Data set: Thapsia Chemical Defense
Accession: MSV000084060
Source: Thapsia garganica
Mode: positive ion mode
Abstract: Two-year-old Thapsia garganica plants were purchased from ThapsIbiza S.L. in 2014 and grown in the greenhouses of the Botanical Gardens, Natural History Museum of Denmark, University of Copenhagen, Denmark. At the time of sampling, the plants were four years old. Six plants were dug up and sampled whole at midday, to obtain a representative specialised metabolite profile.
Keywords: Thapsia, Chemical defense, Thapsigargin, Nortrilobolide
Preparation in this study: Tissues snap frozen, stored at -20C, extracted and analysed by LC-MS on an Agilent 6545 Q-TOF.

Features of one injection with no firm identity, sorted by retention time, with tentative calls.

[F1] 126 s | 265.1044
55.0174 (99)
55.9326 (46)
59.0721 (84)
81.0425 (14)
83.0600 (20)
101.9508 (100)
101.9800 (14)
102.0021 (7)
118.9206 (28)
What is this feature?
Ion formula probably C12H18NaO5+. This scan alone may not settle the call. Much of the strong signal is not assigned to this ion.

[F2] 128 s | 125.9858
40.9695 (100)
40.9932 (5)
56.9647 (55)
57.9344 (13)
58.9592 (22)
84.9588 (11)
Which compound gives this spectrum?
Reads as inorganic or metal-containing ion. Confidence 0.80.

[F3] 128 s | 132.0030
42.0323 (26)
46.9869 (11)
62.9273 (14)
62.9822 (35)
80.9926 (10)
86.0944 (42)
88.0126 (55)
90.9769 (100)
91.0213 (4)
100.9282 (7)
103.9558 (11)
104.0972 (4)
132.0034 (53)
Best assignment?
Reads as salt cluster ion (C3H4NO2Na2+). This scan alone may not settle the call. Confidence 0.95.

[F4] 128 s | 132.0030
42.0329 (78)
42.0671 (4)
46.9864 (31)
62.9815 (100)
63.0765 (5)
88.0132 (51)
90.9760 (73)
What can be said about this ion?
Reads as inorganic or metal-containing ion. Confidence 0.80.

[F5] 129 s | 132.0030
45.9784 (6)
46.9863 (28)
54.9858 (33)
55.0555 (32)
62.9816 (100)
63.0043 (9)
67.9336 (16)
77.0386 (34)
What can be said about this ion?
Reads as inorganic or metal-containing ion. This scan alone may not settle the call. Confidence 0.75.

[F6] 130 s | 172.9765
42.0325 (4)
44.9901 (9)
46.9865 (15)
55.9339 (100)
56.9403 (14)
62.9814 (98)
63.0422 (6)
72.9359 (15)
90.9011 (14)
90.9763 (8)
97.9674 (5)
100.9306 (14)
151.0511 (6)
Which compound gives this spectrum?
Reads as inorganic or metal-containing ion. Confidence 0.80.

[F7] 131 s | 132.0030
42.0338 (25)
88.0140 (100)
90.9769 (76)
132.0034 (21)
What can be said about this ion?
Reads as salt cluster ion (C3H4NO2Na2+). This scan alone may not settle the call. Confidence 0.93.

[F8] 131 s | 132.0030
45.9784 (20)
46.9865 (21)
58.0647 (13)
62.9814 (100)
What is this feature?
Reads as inorganic or metal-containing ion. Confidence 0.80.

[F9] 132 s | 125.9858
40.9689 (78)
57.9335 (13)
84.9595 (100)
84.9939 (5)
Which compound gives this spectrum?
Reads as inorganic or metal-containing ion. This scan alone may not settle the call. Confidence 0.75.

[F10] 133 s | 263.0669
109.0998 (7)
136.9324 (11)
149.1134 (10)
180.9164 (14)
181.0230 (24)
194.0612 (14)
208.9521 (9)
209.0604 (100) [C14H9O2+ (CH3NaO lost)]
209.2619 (7)
209.7571 (4)
209.7821 (4)
210.0625 (4)
225.0585 (9)
226.0629 (5)
What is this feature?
Ion formula probably C15H12NaO3+. This scan alone may not settle the call. Confidence 0.74.

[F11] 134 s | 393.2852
57.0696 (100) [C4H9+ from *C(C)(C)C]
125.0701 (10) [C6H9N2O+]
126.0542 (7) [C6H8NO2+]
208.1441 (4) [C11H18N3O+]
209.1282 (36) [C11H17N2O2+]
218.1281 (13) [C12H16N3O+]
275.1744 (24) [C16H23N2O2+ from *c1cc(NC(=O)C(C)(C)C)cc(NC(=O)C(C)(C)C)c1]
292.2016 (30) [C16H26N3O2+ from *Nc1cc(NC(=O)C(C)(C)C)cc(NC(=O)C(C)(C)C)c1]
293.1866 (15) [C16H25N2O3+]
302.1857 (40) [C19H26O3+•]
376.2591 (30) [C21H34N3O3+ (NH3 lost)]
Identity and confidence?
Likely CC(C)(C)C(=O)Nc1cc(NC(=O)C(C)(C)C)cc(NC(=O)C(C)(C)C)c1 (C21H33N3O3, [M+NH4]+). Confidence 0.71.
Candidates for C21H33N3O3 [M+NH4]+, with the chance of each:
  CC(C)(C)C(=O)Nc1cc(NC(=O)C(C)(C)C)cc(NC(=O)C(C)(C)C)c1, p=0.71
  CC(C)(C)C(=O)Nc1cccc(NC(=O)C(C)(C)C)c1NC(=O)C(C)(C)C, p=0.04
  something else, p=0.25

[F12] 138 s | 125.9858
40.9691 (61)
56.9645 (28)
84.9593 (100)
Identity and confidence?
Reads as inorganic or metal-containing ion. Confidence 0.80.

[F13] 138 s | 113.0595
41.0371 (7)
55.0171 (100) [C3H3O+ (C3H6O lost)]
55.9319 (4)
56.9405 (29)
69.0449 (6)
71.9892 (23)
84.9587 (25)
What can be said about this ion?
C6H9O2+; most likely C6H8O2 as [M+H]+. No structure assigned. This scan alone may not settle the call. Confidence 0.78.

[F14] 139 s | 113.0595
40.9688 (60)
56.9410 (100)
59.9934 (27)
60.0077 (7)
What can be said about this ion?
C6H9O2+; most likely C6H8O2 as [M+H]+. No structure assigned. Much of the strong signal is not assigned to this ion.

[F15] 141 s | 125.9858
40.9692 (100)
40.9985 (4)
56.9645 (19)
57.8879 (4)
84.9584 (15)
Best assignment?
Reads as inorganic or metal-containing ion. Confidence 0.80.

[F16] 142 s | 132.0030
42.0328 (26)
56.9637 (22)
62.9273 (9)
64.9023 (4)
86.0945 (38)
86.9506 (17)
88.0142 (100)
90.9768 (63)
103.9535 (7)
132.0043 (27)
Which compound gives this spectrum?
Reads as salt cluster ion (C3H4NO2Na2+). This scan alone may not settle the call. Confidence 0.95.

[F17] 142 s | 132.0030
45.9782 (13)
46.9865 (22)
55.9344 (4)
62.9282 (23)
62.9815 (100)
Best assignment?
Reads as inorganic or metal-containing ion. Confidence 0.80.

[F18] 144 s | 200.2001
60.0444 (6) [C2H6NO+]
67.9467 (1)
71.0844 (8) [C5H11+]
72.0447 (18) [C3H6NO+]
85.1005 (4) [C6H13+]
86.0968 (8) [C5H12N+]
96.9608 (14)
100.0843 (6)
101.0825 (3)
143.1310 (2)
158.9575 (1)
176.8941 (2)
200.2005 (100) [C12H26NO+ precursor]
What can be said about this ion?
C12H26NO+; most likely C12H25NO as [M+H]+. No structure assigned. Confidence 0.88.
Candidates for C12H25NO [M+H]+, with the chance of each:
  N,2-diethyl-3-methyl-2-propan-2-ylbutanamide, CCNC(=O)C(CC)(C(C)C)C(C)C, p=0.14
  2-tert-butyl-N-ethylhexanamide, CCCCC(C(=O)NCC)C(C)(C)C, p=0.03
  something else, p=0.83

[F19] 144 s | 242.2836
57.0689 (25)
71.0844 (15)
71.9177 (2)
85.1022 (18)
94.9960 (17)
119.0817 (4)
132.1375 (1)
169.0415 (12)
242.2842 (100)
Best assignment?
Ion formula C16H36N+; adduct and structure open. This scan alone may not settle the call.

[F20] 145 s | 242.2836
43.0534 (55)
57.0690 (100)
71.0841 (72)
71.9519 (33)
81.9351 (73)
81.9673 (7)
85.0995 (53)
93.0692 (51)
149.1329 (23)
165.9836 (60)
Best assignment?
Ion formula C16H36N+; adduct and structure open.

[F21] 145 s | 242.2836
41.0370 (26)
43.0535 (100) [C3H7+]
56.9631 (32)
57.0696 (33) [C4H9+]
105.8485 (11)
118.9195 (7)
What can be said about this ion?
Ion formula C16H36N+; adduct and structure open. This scan alone may not settle the call. Confidence 0.98.

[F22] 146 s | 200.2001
43.0531 (7) [C3H7+]
46.0643 (15) [C2H8N+]
51.9380 (3)
71.0841 (10) [C5H11+]
72.0426 (3)
72.0605 (1)
83.0835 (6)
96.9616 (8)
114.0916 (8) [C6H12NO+ (C6H14 lost)]
136.9448 (14)
136.9884 (2)
156.1382 (14) [C9H18NO+ (C3H8 lost)]
181.9855 (2)
200.2003 (100) [C12H26NO+ precursor]
Annotation?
C12H26NO+; most likely C12H25NO as [M+H]+. No structure assigned. Confidence 0.88.

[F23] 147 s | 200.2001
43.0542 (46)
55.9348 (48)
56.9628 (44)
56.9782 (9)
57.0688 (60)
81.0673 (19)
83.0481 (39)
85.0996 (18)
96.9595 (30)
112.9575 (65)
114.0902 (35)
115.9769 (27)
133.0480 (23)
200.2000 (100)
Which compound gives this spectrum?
Ion formula probably C12H26NO+.

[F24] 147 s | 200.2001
43.0527 (33)
46.0643 (73) [C2H8N+]
54.9850 (36)
55.9329 (37)
56.9420 (19)
66.9846 (20)
71.9284 (9)
72.0437 (100) [C3H6NO+]
74.0587 (50) [C3H8NO+]
81.9598 (16)
86.0967 (79) [C5H12N+]
101.0816 (14)
114.0894 (22)
175.0897 (11)
What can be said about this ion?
C12H26NO+; most likely C12H25NO as [M+H]+. No structure assigned. Confidence 0.80.
Candidates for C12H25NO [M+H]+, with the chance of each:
  N,2-diethyl-3-methyl-2-propan-2-ylbutanamide, CCNC(=O)C(CC)(C(C)C)C(C)C, p=0.05
  N,N,2,2-tetraethylbutanamide, CCN(CC)C(=O)C(CC)(CC)CC, p=0.04
  N,N-Dimethyldecanamide, CCCCCCCCCC(=O)N(C)C, p=0.03
  something else, p=0.88

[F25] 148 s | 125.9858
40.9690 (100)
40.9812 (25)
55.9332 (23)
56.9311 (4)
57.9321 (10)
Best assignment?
Reads as inorganic or metal-containing ion. This scan alone may not settle the call. Confidence 0.74.

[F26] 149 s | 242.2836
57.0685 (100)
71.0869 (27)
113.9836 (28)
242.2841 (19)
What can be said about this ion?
Ion formula C16H36N+; adduct and structure open. This scan alone may not settle the call.

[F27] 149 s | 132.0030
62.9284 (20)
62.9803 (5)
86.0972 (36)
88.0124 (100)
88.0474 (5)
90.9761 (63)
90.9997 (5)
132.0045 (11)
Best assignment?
Reads as salt cluster ion (C3H4NO2Na2+). This scan alone may not settle the call. Confidence 0.94.

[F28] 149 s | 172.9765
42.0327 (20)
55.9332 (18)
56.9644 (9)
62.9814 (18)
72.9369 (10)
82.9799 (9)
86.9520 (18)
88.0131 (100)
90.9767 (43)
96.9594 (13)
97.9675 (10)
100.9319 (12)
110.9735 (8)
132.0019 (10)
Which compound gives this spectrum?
Reads as inorganic or metal-containing ion. Confidence 0.80.

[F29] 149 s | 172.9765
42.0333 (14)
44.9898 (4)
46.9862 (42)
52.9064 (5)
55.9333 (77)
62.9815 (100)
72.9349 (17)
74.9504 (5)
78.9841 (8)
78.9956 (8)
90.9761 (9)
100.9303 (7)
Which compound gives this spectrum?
Reads as inorganic or metal-containing ion. Confidence 0.80.
